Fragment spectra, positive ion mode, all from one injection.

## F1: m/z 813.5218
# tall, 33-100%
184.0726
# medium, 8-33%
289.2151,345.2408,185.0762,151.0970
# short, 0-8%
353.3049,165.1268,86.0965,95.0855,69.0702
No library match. No confident formula. Fragments with one fitting formula: 95.0855 C7H11+, 86.0965 C5H12N+, 69.0702 C5H9+. Observed at 24.6 min.

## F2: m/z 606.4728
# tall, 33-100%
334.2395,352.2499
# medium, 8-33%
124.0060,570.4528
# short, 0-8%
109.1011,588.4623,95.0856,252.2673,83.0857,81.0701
Ion C33H68NO6S+, likely [M+H]+ of C33H67NO6S; structure open. Class: Fatty Acyls. Observed at 24.6 min.
Peaks: 588.4623: C33H66NO5S+ (loss of H2O); 570.4528: C33H64NO4S+ (loss of 2 H2O); 352.2499: C17H38NO4S+; 334.2395: C17H36NO3S+; 124.0060: C2H6NO3S+; 109.1011: C8H13+; 95.0856: C7H11+
Structure candidates for C33H67NO6S [M+H]+, most likely first: CC(C)CCCCCCCCCCCC(O)C(=O)NC(CS(=O)(=O)O)C(O)CCCCCCCCCCCC(C)C (in silico), p=7%; CCCCCCCCCCCCCCC(O)C(=O)NC(CS(=O)(=O)O)C(O)CCCCCCCCCCCCCC, p=4%; something else, p=89%

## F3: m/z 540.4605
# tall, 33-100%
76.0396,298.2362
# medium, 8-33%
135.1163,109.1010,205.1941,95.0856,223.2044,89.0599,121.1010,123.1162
[M+H]+ of C32H61NO5; a weak lead is CC(C)CCCCCCCCCCCC(=O)OC(CCCCCCCCCC(C)C)CC(=O)NCC(=O)O or something close to it. Class: Carboxylic acids and derivatives. Observed at 24.6 min.
Peaks: 298.2362: C17H32NO3+; 223.2044: C15H27O+; 205.1941: C15H25+; 135.1163: C10H15+; 123.1162: C9H15+; 121.1010: C9H13+; 109.1010: C8H13+; 95.0856: C7H11+; 76.0396: C2H6NO2+
Structure candidates for C32H61NO5 [M+H]+, most likely first: CC(C)CCCCCCCCCCCC(=O)OC(CCCCCCCCCC(C)C)CC(=O)NCC(=O)O, p=36%; 2-(8-pentadecanoyloxypentadecanoylamino)acetic acid, CCCCCCCCCCCCCCC(=O)OC(CCCCCCC)CCCCCCC(=O)NCC(=O)O, p=6%; CC(C)CCCCCCCCCCC(=O)OC(CCCCCCCCCCC(C)C)CC(=O)NCC(=O)O, p=4%; something else, p=54%

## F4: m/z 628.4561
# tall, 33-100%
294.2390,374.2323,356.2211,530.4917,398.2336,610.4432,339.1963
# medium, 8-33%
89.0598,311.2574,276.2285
Ion C33H67NNaO6S+, likely [M+Na]+ of C33H67NO6S; structure open. Class: Fatty Acyls. Another ion of the same compound would help confirm this. Observed at 24.7 min.
Peaks: 530.4917: C33H65NNaO2+ (loss of H2O4S); 398.2336: C19H37NNaO4S+; 374.2323: C17H37NNaO4S+; 356.2211: C17H35NNaO3S+; 311.2574: C19H35O3+; 294.2390: C16H33NNaO2+; 276.2285: C16H31NNaO+

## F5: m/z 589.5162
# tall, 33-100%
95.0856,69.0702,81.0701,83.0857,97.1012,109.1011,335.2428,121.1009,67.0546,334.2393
Ion C38H69O4+, likely [M+H-H2O]+ of C38H70O5; structure open. Class: Glycerolipids. Observed at 24.7 min.
Peaks: 121.1009: C9H13+; 109.1011: C8H13+; 97.1012: C7H13+; 95.0856: C7H11+; 83.0857: C6H11+; 81.0701: C6H9+; 69.0702: C5H9+; 67.0546: C5H7+

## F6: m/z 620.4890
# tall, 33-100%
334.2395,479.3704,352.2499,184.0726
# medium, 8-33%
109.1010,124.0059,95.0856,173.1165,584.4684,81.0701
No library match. Ranked ion formulas (unconfirmed): C34H70NO6S+, score 0.45. Losses from the precursor: 2 H2O to 584.4684. Fragments with one fitting formula: 109.1010 C8H13+, 95.0856 C7H11+, 81.0701 C6H9+. Observed at 24.8 min.

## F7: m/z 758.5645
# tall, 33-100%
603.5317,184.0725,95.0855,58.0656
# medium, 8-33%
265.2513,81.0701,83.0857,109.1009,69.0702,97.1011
Ion C42H81NO8P+, likely [M+H]+ of C42H80NO8P; structure open. Class: Glycerophospholipids. Observed at 24.8 min.
Peaks: 603.5317: C39H71O4+ (loss of C3H10NO4P); 265.2513: C18H33O+; 184.0725: C5H15NO4P+; 109.1009: C8H13+; 97.1011: C7H13+; 95.0855: C7H11+; 83.0857: C6H11+; 81.0701: C6H9+; 69.0702: C5H9+; 58.0656: C3H8N+
Structure candidates for C42H80NO8P [M+H]+, most likely first: CCCCCCCCC=CCCCCCCCC(=O)OCC(COP(=O)(O)OCCNC)OC(=O)CCCCCCCC=CCCCCCCCC, p=30%; CCCCCCCCC=CCCCCCCCC(=O)OCC(COP(=O)(O)OCCCN)OC(=O)CCCCCCCC=CCCCCCCCC, p=3%; something else, p=67%

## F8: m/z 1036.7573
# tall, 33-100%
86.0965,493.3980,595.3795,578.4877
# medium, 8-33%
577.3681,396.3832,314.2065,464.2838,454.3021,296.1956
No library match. No confident formula. Fragments with one fitting formula: 86.0965 C5H12N+. Commonly read as 86.0965 (leucine or isoleucine immonium), though other structures fit. Observed at 24.8 min.

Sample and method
Organism or sample type: Pseudoalteromonas denitrificans
Mass spectrometer: Q Exactive Plus
Preparation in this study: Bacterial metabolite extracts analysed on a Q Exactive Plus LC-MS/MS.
Setting: Wadden Sea isolate
Material: bacterial metabolite extract
Project: microbeMASST submission MPI Bremen
Keywords: Bacteria, Metabolite extract
